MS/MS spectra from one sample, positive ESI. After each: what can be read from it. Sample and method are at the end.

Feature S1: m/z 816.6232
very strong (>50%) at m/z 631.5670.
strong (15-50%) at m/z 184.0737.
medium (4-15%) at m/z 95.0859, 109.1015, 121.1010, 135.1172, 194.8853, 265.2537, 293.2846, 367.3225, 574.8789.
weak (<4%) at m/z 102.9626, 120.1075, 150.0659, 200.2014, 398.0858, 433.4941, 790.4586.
By mass alone: 135.1172 C10H15+, 121.1010 C9H13+, 109.1015 C8H13+, 95.0859 C7H11+. tR 1155 s.

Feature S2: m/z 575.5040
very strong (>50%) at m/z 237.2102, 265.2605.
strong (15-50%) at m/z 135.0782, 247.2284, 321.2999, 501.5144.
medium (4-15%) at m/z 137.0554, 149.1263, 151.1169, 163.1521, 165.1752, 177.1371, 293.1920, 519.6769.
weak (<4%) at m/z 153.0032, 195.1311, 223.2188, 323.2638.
Best ion formula, uncertain: C37H67O4+. This scan alone may not settle the call. Some main peaks are unassigned, so the spectrum may be mixed. tR 1156 s.

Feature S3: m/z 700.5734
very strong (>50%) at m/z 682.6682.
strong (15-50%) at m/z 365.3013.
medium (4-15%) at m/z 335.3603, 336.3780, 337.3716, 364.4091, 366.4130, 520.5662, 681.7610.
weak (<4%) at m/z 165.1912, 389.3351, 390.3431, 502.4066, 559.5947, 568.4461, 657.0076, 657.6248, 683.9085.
Best ion formula, uncertain: C40H78NO8+. Some main peaks are unassigned, so the spectrum may be mixed. tR 1159 s.

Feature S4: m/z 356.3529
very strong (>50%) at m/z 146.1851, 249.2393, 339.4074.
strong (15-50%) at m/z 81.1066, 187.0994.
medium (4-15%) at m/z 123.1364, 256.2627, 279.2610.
The ion is C22H46NO2+. Some main peaks are unassigned, so the spectrum may be mixed. tR 1161 s.

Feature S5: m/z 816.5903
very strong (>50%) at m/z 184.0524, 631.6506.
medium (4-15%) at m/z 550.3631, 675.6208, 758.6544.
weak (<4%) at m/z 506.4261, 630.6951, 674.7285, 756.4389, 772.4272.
Best ion formula, uncertain: C48H83NO7P+. This scan alone may not settle the call. tR 1168 s.

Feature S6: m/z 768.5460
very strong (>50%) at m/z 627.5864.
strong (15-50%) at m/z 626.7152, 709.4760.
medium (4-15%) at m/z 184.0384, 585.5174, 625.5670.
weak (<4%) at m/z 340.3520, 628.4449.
The ion is C43H77NO8P+. The selected precursor is its M+2 isotope peak. tR 1169 s.

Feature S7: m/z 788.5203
very strong (>50%) at m/z 647.5022 [C41H68NaO4+].
strong (15-50%) at m/z 120.9663, 164.0086 [C2H8NNaO4P+], 184.0736, 625.5201, 745.4791 [C41H71NaO8P+].
medium (4-15%) at m/z 185.0771, 339.2899 [C21H39O3+], 788.5207 [precursor].
weak (<4%) at m/z 145.9979, 186.0782, 203.1798, 441.2383, 459.2491, 463.2231, 603.5361, 665.5118.
Best ion formula, uncertain: C43H76NNaO8P+. Likely class: Glycerophospholipids. tR 1169 s.

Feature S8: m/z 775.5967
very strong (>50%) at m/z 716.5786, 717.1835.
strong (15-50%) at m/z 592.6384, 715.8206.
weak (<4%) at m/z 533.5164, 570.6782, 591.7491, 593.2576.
Best ion formula, uncertain: C42H84N2O8P+. Some main peaks are unassigned, so the spectrum may be mixed. tR 1175 s.

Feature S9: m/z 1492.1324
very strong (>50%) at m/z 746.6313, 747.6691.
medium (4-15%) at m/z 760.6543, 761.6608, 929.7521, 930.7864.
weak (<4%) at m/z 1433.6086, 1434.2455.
Best ion formula, uncertain: C82H161N2O16P2+. This ion alone may not settle the call. Some main peaks are unassigned, so the spectrum may be mixed. tR 1180 s.

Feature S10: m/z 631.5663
very strong (>50%) at m/z 95.0857 [C7H11+], 109.1014 [C8H13+], 341.3057 [C21H41O3+].
strong (15-50%) at m/z 97.0649 [C6H9O+], 97.1013 [C7H13+], 121.1013 [C9H13+], 123.1171 [C9H15+], 161.1330 [C12H17+], 631.5681 [precursor].
medium (4-15%) at m/z 93.0701 [C7H9+], 107.0857 [C8H11+], 111.1170 [C8H15+], 119.0857 [C9H11+], 133.1014 [C10H13+], 135.1172 [C10H15+], 137.1328 [C10H17+], 273.2583 [C20H33+], 395.3160 [C24H43O4+].
Ion C41H75O4+, likely [M+H-H2O]+ of C41H76O5; structure open. Likely class: Glycerolipids. tR 1181 s.

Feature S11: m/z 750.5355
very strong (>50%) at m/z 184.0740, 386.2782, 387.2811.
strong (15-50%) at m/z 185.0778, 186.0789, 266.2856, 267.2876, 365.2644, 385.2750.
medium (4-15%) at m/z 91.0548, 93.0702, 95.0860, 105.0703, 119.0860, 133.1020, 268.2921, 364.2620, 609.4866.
By mass alone: 133.1020 C10H13+, 119.0860 C9H11+, 105.0703 C8H9+, 95.0860 C7H11+, 93.0702 C7H9+, 91.0548 C7H7+. tR 1188 s.

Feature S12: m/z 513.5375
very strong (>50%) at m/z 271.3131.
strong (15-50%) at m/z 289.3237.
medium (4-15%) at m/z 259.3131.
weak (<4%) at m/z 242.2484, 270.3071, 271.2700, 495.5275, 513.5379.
Likely inorganic or metal-containing ion. This scan alone may not settle the call. tR 1189 s.

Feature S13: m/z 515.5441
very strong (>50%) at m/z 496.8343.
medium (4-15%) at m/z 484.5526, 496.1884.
Likely inorganic or metal-containing ion. This scan alone may not settle the call. tR 1194 s.

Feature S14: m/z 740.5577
very strong (>50%) at m/z 146.9823 [C2H5NaO4P+], 535.5105 [C35H67O3+], 681.4856 [C37H71NaO7P+].
strong (15-50%) at m/z 557.4926.
medium (4-15%) at m/z 740.5591 [precursor].
weak (<4%) at m/z 99.1172, 184.0736, 237.2224.
A weak lead: PC O-32:1, C40H80NO7P, [M+Na]+. tR 1197 s.

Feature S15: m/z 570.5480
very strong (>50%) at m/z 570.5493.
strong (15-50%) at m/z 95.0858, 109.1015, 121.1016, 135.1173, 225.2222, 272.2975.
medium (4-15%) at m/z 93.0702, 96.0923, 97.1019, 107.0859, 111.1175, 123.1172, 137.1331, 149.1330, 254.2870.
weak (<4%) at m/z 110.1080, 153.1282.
By mass alone: 153.1282 C10H17O+, 149.1330 C11H17+, 137.1331 C10H17+, 135.1173 C10H15+, 123.1172 C9H15+, 121.1016 C9H13+, 111.1175 C8H15+, 109.1015 C8H13+, 107.0859 C8H11+, 97.1019 C7H13+, 95.0858 C7H11+, 93.0702 C7H9+. tR 1200 s.

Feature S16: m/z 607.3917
very strong (>50%) at m/z 537.3141 [C33H46O4P+].
strong (15-50%) at m/z 467.2356 [C28H36O4P+].
medium (4-15%) at m/z 397.1572 [C23H26O4P+], 607.3922 [precursor].
weak (<4%) at m/z 321.1260, 327.0783.
Ion C38H56O4P+, likely [M+H]+ of C38H55O4P; structure open. tR 1203 s.
Possible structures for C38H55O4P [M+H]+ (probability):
  10% CCC(C)(C)c1ccc(OP(=O)(Oc2ccccc2)Oc2ccc(C(C)(C)CC)cc2C(C)(C)CC)c(C(C)(C)CC)c1 (in silico)
  6% CCC(C)(C)c1ccc(OP(=O)(Oc2ccc(C(C)(C)CC)cc2)Oc2ccc(C(C)(C)CC)cc2C(C)(C)CC)cc1 (in silico)
  84% something else

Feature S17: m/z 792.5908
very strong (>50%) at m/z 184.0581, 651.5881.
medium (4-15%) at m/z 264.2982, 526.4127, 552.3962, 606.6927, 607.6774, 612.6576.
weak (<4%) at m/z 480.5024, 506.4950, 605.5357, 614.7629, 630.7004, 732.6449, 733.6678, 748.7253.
A weak lead: PC O-38:6, C46H82NO7P, [M+H]+. tR 1203 s.

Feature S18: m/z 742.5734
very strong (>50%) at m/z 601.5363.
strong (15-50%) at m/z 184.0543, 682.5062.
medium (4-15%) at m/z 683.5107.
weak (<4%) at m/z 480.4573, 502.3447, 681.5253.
A weak lead: PC O-34:3, C42H80NO7P, [M+H]+. This scan alone may not settle the call. tR 1205 s.

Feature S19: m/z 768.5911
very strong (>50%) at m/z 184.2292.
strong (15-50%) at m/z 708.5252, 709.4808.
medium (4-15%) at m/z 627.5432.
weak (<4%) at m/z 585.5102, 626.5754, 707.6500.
Best ion formula, uncertain: C44H83NO7P+. Some main peaks are unassigned, so the spectrum may be mixed. tR 1206 s.

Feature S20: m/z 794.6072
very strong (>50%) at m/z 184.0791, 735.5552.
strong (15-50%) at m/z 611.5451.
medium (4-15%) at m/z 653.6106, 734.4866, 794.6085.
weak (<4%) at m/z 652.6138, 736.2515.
Best ion formula, uncertain: C46H85NO7P+. This scan alone may not settle the call. Some main peaks are unassigned, so the spectrum may be mixed. tR 1211 s.

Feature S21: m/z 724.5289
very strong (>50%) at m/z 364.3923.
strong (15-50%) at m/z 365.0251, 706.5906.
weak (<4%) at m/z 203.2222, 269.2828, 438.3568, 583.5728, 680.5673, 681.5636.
Best ion formula, uncertain: C41H75NO7P+. tR 1215 s.

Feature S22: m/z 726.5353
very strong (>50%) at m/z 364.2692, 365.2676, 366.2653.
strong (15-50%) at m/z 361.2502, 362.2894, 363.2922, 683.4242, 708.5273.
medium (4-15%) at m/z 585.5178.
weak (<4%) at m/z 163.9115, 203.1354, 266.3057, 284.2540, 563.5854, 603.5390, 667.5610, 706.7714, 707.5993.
Best ion formula, uncertain: C41H75NO7P+. The selected precursor is its M+2 isotope peak. tR 1218 s.

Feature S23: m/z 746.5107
very strong (>50%) at m/z 164.0090 [C2H8NNaO4P+], 184.0741, 605.4927, 703.4700 [C39H69NaO7P+].
strong (15-50%) at m/z 120.9666, 279.2694 [C19H35O+], 463.2236 [C23H37NaO6P+].
medium (4-15%) at m/z 95.0859 [C7H11+], 145.9984 [C2H6NNaO3P+], 185.0777, 186.0782, 386.2446 [C18H38NNaO4P+], 417.2396, 583.5110 [C39H67O3+], 623.5033, 746.5103 [precursor].
weak (<4%) at m/z 97.0651, 176.9930.
Best ion formula, uncertain: C41H74NNaO7P+. Likely class: Glycerophospholipids. tR 1218 s.

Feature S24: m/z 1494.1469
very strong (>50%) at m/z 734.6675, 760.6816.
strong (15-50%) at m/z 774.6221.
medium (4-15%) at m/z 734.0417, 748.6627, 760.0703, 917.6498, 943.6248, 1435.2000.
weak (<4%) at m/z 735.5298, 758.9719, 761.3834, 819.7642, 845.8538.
Best ion formula, uncertain: C80H164N2NaO16P2+. This ion alone may not settle the call. Some main peaks are unassigned, so the spectrum may be mixed. tR 1226 s.

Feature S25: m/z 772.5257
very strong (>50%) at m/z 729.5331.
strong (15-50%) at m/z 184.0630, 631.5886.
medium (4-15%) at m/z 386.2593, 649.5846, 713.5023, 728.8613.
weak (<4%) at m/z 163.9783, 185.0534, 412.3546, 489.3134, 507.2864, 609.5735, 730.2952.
Best ion formula, uncertain: C43H76NNaO7P+. This scan alone may not settle the call. Some main peaks are unassigned, so the spectrum may be mixed. tR 1228 s.

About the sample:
Organism or sample type: Homo sapiens
MS platform: LTQ Orbitrap Velos
This injection: treatment: viral protein NSP4 plasmid; strain: HEK293T; material: cells; time: 48 h
Data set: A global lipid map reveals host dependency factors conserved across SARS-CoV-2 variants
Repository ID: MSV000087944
